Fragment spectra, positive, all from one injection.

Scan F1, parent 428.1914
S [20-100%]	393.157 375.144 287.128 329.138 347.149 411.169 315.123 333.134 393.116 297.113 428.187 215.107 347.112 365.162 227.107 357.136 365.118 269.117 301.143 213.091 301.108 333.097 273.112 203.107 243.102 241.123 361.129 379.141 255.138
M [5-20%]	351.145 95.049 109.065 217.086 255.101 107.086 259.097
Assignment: Likely formula C20H26O9 ([M+NH4]+, ion C20H30NO9+). Elutes at 4.9 min.
Peak assignments: m/z 95.049 C6H7O+; m/z 107.086 C8H11+; m/z 109.065 C7H9O+; m/z 203.107 C13H15O2+; m/z 213.091 C14H13O2+; m/z 215.107 C14H15O2+; m/z 217.086 C13H13O3+; m/z 227.107 C15H15O2+; m/z 255.138 C17H19O2+; m/z 269.117 C17H17O3+; m/z 287.128 C17H19O4+; m/z 297.113 C18H17O4+; m/z 301.108 C17H17O5+; m/z 301.143 C18H21O4+; m/z 315.123 C18H19O5+; m/z 329.138 C19H21O5+ loss of CH9NO4; m/z 333.097 C17H17O7+ loss of C3H13NO2; m/z 333.134 C18H21O6+ loss of C2H9NO3; m/z 347.112 C18H19O7+ loss of C2H11NO2; m/z 347.149 C19H23O6+ loss of CH7NO3; m/z 351.145 C18H23O7+ loss of C2H7NO2; m/z 361.129 C19H21O7+ loss of CH9NO2; m/z 375.144 C20H23O7+ loss of 2 H2O + NH3; m/z 428.187 C20H30NO9+ (precursor)

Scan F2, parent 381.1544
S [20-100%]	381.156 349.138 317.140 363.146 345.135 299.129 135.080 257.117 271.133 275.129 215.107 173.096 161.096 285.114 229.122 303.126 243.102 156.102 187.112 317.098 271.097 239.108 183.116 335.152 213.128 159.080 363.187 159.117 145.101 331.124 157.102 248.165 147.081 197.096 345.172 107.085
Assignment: Likely formula C19H24O8 ([M+H]+, ion C19H25O8+). Elutes at 4.9 min.
Peak assignments: m/z 107.085 C8H11+; m/z 135.080 C9H11O+; m/z 145.101 C11H13+; m/z 147.081 C10H11O+; m/z 157.102 C12H13+; m/z 159.080 C11H11O+; m/z 159.117 C12H15+; m/z 161.096 C11H13O+; m/z 173.096 C12H13O+; m/z 183.116 C14H15+; m/z 187.112 C13H15O+; m/z 197.096 C14H13O+; m/z 213.128 C15H17O+; m/z 215.107 C14H15O2+; m/z 229.122 C15H17O2+; m/z 243.102 C15H15O3+; m/z 257.117 C16H17O3+; m/z 271.097 C16H15O4+; m/z 271.133 C17H19O3+; m/z 381.156 C19H25O8+ (precursor)

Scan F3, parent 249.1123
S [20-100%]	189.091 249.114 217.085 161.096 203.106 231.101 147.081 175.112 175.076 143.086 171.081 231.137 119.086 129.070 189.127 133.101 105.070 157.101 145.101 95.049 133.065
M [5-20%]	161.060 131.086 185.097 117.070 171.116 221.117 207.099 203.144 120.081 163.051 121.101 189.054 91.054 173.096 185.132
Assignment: Losses from the precursor: H2O to 231.101, CH4O to 217.085, CH2O2 to 203.106, C2H4O2 to 189.091. Low-mass fragments fit 157.101 C12H13+, 145.101 C11H13+, 143.086 C11H11+, 133.101 C10H13+, 131.086 C10H11+, 129.070 C10H9+, 121.101 C9H13+, 120.081 C8H10N+, 119.086 C9H11+, 117.070 C9H9+, 105.070 C8H9+, 95.049 C6H7O+, 91.054 C7H7+. Formula: undetermined. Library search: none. Elutes at 5.6 min.

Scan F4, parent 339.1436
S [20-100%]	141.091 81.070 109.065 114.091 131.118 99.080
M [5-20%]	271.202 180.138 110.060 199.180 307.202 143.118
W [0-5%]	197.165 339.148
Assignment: Likely formula C17H22O7 ([M+H]+, ion C17H23O7+). A better scan would help confirm this. Elutes at 5.2 min.
Peak assignments: m/z 81.070 C6H9+; m/z 99.080 C6H11O+; m/z 109.065 C7H9O+; m/z 141.091 C8H13O2+

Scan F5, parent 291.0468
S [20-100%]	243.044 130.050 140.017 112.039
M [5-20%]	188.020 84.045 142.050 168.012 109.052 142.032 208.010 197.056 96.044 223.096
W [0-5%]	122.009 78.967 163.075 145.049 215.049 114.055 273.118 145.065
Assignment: Likely formula C10H14N2O4S2 ([M+H]+, ion C10H15N2O4S2+). Class: Carboxylic acids and derivatives. Elutes at 5.1 min.
Peak assignments: m/z 84.045 C4H6NO+; m/z 96.044 C5H6NO+; m/z 112.039 C5H6NO2+; m/z 130.050 C5H8NO3+; m/z 140.017 C6H6NOS+; m/z 142.032 C6H8NOS+; m/z 142.050 C6H8NO3+; m/z 168.012 C7H6NO2S+; m/z 188.020 C7H10NOS2+; m/z 197.056 C8H9N2O4+ loss of C2H6S2; m/z 208.010 C6H10NO3S2+ loss of C4H5NO; m/z 243.044 C9H11N2O4S+ loss of CH4S

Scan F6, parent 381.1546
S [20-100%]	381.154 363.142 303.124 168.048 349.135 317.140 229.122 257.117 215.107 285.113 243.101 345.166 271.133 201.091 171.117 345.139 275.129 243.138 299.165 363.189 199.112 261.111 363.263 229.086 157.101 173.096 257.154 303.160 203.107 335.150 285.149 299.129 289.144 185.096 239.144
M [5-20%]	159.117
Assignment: Likely formula C19H24O8 ([M+H]+, ion C19H25O8+). Elutes at 5.6 min.
Peak assignments: m/z 157.101 C12H13+; m/z 159.117 C12H15+; m/z 171.117 C13H15+; m/z 173.096 C12H13O+; m/z 185.096 C13H13O+; m/z 199.112 C14H15O+; m/z 201.091 C13H13O2+; m/z 203.107 C13H15O2+; m/z 215.107 C14H15O2+; m/z 229.086 C14H13O3+; m/z 229.122 C15H17O2+; m/z 239.144 C17H19O+; m/z 243.101 C15H15O3+; m/z 243.138 C16H19O2+; m/z 257.117 C16H17O3+; m/z 257.154 C17H21O2+; m/z 271.133 C17H19O3+; m/z 275.129 C16H19O4+; m/z 285.113 C17H17O4+ loss of C2H8O4; m/z 285.149 C18H21O3+ loss of CH4O5; m/z 289.144 C17H21O4+ loss of C2H4O4; m/z 299.129 C18H19O4+ loss of CH6O4; m/z 303.124 C17H19O5+ loss of C2H6O3; m/z 303.160 C18H23O4+ loss of CH2O4; m/z 335.150 C18H23O6+ loss of CH2O2; m/z 381.154 C19H25O8+ (precursor)

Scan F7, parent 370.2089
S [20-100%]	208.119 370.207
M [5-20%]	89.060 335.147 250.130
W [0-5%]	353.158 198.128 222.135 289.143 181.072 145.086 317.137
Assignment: Low-mass fragments fit 89.060 C4H9O2+. Formula: undetermined. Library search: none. Elutes at 5.6 min.

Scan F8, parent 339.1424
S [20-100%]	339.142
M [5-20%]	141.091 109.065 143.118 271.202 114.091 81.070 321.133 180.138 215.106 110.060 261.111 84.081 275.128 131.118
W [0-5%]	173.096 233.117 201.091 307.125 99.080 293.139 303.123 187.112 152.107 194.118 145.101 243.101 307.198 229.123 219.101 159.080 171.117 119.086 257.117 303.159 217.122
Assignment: Losses from the precursor: H2O to 321.133. Low-mass fragments fit 171.117 C13H15+, 152.107 C9H14NO+, 145.101 C11H13+, 143.118 C7H15N2O+, 141.091 C8H13O2+, 131.118 C6H15N2O+, 119.086 C9H11+, 114.091 C6H12NO+, 110.060 C6H8NO+, 109.065 C7H9O+, 99.080 C6H11O+, 84.081 C5H10N+, 81.070 C6H9+. Tentative formulas, best first: C16H20N4NaO3+, score 0.08. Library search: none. Elutes at 5.2 min.

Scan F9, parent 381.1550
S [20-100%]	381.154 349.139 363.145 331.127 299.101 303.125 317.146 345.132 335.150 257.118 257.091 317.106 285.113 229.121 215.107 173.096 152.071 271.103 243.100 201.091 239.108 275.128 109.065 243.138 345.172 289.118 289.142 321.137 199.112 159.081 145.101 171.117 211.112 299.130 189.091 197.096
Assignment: Likely formula C19H24O8 ([M+H]+, ion C19H25O8+). Elutes at 5.2 min.

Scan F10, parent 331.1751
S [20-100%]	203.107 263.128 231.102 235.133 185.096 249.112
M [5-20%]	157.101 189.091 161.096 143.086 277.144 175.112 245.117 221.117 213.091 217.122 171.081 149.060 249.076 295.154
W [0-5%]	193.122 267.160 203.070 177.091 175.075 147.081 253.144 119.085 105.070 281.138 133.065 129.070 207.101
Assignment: Likely formula C16H26O7 ([M+H]+, ion C16H27O7+). Elutes at 5.8 min.
Peak assignments: m/z 143.086 C11H11+; m/z 149.060 C9H9O2+; m/z 157.101 C12H13+; m/z 161.096 C11H13O+; m/z 171.081 C12H11O+; m/z 175.112 C12H15O+; m/z 177.091 C11H13O2+; m/z 185.096 C13H13O+; m/z 193.122 C12H17O2+; m/z 203.107 C13H15O2+; m/z 213.091 C14H13O2+; m/z 217.122 C14H17O2+; m/z 221.117 C13H17O3+; m/z 231.102 C14H15O3+; m/z 235.133 C14H19O3+ loss of C2H8O4; m/z 245.117 C15H17O3+ loss of CH10O4; m/z 249.112 C14H17O4+ loss of C2H10O3; m/z 263.128 C15H19O4+ loss of CH8O3; m/z 267.160 C15H23O4+ loss of CH2O2 + H2O; m/z 277.144 C16H21O4+ loss of 3 H2O; m/z 295.154 C16H23O5+ loss of 2 H2O

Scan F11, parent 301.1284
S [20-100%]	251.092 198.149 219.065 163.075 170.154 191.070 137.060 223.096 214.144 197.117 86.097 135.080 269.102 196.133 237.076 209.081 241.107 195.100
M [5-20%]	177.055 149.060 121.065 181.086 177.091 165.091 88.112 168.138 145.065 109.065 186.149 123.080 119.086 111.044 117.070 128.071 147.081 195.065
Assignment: Losses from the precursor: CH4O to 269.102, C2H4O2 to 241.107, C6H12O6 to 121.065. Low-mass fragments fit 165.091 C10H13O2+, 137.060 C8H9O2+, 135.080 C9H11O+, 128.071 C6H10NO2+, 123.080 C8H11O+, 121.065 C8H9O+, 119.086 C9H11+, 117.070 C9H9+, 111.044 C6H7O2+, 109.065 C7H9O+, 88.112 C5H14N+, 86.097 C5H12N+. Formula: undetermined. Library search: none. Elutes at 5.6 min.

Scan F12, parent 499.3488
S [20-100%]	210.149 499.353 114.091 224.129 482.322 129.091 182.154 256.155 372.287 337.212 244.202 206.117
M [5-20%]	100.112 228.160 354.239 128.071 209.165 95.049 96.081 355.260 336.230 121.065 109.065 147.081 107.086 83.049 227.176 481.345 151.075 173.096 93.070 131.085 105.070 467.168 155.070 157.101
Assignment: Losses from the precursor: NH3 to 482.322. Low-mass fragments fit 157.101 C12H13+, 155.070 C8H11O3+, 151.075 C9H11O2+, 131.085 C10H11+, 129.091 C7H13O2+, 128.071 C6H10NO2+, 121.065 C8H9O+, 114.091 C6H12NO+, 109.065 C7H9O+, 107.086 C8H11+, 105.070 C8H9+, 100.112 C6H14N+, 96.081 C6H10N+, 95.049 C6H7O+, 93.070 C7H9+, 83.049 C5H7O+. Formula: undetermined. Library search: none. Elutes at 5.4 min.

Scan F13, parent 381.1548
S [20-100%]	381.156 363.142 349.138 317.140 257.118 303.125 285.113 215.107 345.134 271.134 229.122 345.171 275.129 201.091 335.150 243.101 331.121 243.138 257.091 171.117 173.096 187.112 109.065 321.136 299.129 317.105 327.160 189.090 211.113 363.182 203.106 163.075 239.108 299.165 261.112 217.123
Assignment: Likely formula C19H24O8 ([M+H]+, ion C19H25O8+). Elutes at 5.3 min.
Peak assignments: m/z 109.065 C7H9O+; m/z 163.075 C10H11O2+; m/z 171.117 C13H15+; m/z 173.096 C12H13O+; m/z 187.112 C13H15O+; m/z 189.090 C12H13O2+; m/z 201.091 C13H13O2+; m/z 203.106 C13H15O2+; m/z 211.113 C15H15O+; m/z 215.107 C14H15O2+; m/z 217.123 C14H17O2+; m/z 229.122 C15H17O2+; m/z 243.101 C15H15O3+; m/z 243.138 C16H19O2+; m/z 257.118 C16H17O3+; m/z 261.112 C15H17O4+; m/z 271.134 C17H19O3+; m/z 275.129 C16H19O4+; m/z 285.113 C17H17O4+ loss of C2H8O4; m/z 345.134 C19H21O6+ loss of 2 H2O; m/z 381.156 C19H25O8+ (precursor)

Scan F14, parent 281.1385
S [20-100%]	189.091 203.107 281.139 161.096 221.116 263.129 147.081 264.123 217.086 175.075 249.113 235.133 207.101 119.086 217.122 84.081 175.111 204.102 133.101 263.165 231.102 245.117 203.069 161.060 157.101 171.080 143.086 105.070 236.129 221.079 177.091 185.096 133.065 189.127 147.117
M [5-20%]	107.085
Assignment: Losses from the precursor: H2O to 263.129, CH4O to 249.113, CH2O2 to 235.133, C2H4O2 to 221.116. Low-mass fragments fit 157.101 C12H13+, 147.117 C11H15+, 143.086 C11H11+, 133.101 C10H13+, 119.086 C9H11+, 107.085 C8H11+, 105.070 C8H9+, 84.081 C5H10N+. Formula: undetermined. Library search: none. Elutes at 5.3 min.

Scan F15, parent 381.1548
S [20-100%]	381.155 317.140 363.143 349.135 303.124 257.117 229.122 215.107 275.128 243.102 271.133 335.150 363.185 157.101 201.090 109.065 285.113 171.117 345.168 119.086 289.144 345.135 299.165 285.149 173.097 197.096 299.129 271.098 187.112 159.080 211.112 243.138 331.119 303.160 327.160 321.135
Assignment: Ion formula probably C19H25O8+. Elutes at 5.5 min.
Peak assignments: m/z 109.065 C7H9O+; m/z 119.086 C9H11+; m/z 157.101 C12H13+; m/z 159.080 C11H11O+; m/z 171.117 C13H15+; m/z 173.097 C12H13O+; m/z 187.112 C13H15O+; m/z 197.096 C14H13O+; m/z 201.090 C13H13O2+; m/z 211.112 C15H15O+; m/z 215.107 C14H15O2+; m/z 229.122 C15H17O2+; m/z 243.102 C15H15O3+; m/z 243.138 C16H19O2+; m/z 257.117 C16H17O3+; m/z 271.133 C17H19O3+; m/z 275.128 C16H19O4+; m/z 285.113 C17H17O4+ loss of C2H8O4; m/z 285.149 C18H21O3+ loss of CH4O5; m/z 289.144 C17H21O4+ loss of C2H4O4; m/z 299.129 C18H19O4+ loss of CH6O4; m/z 335.150 C18H23O6+ loss of CH2O2; m/z 363.143 C19H23O7+ loss of H2O; m/z 381.155 C19H25O8+ (precursor)

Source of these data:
Source given for the study: environmental samples
Acquired on: Q Exactive
Study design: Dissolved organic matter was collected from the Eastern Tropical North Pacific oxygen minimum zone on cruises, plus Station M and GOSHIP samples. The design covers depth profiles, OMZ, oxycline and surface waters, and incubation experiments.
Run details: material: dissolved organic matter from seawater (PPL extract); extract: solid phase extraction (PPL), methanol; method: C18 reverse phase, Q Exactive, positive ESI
Title: Lab ETNP 2017 and 2018
